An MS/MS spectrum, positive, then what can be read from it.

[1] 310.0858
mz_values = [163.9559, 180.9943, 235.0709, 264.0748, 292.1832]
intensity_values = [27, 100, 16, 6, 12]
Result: Ion formula probably C13H16N3O4S+. Retention 1354 s. CE 35.
Fragment ions: 235.0709 C11H11N2O4+

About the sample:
Listed for the study as a whole: Petroselinum crispum, blank sample
Instrument: LTQ-FT (Thermo Fisher Scientific)
Sample metadata: treatment: greenhouse grown, 34S labeled; cultivar: Paramount; organism: Petroselinum crispum
Study: LC-MS analysis of parsley
